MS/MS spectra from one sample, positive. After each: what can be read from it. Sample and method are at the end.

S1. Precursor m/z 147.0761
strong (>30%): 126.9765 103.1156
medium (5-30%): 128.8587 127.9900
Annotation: Best ion formula, uncertain: C5H11N2O3+. Some main peaks are unassigned, so the spectrum may be mixed. Retention 410 s.

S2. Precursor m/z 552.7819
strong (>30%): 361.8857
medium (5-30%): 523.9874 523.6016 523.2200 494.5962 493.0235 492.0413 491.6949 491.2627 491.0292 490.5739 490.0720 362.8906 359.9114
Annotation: Likely inorganic or metal-containing ion. (p = 0.65). Retention 1115 s.

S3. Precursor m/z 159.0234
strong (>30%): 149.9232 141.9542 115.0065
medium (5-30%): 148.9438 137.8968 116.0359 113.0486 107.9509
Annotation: Likely inorganic or metal-containing ion. (p = 0.65). Retention 1131 s.

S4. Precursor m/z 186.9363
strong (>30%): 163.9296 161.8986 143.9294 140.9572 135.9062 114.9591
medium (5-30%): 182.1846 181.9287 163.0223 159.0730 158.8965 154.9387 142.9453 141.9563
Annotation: Likely inorganic or metal-containing ion. (p = 0.65). Retention 1140 s.

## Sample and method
Organism: Fungi
Mass spectrometer: amaZon X
Preparation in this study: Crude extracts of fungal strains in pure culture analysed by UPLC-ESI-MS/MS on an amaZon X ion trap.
Run details: setting: root endosphere isolate; material: crude extract of pure fungal culture; method: UPLC-ESI-MS/MS, amaZon X
Study: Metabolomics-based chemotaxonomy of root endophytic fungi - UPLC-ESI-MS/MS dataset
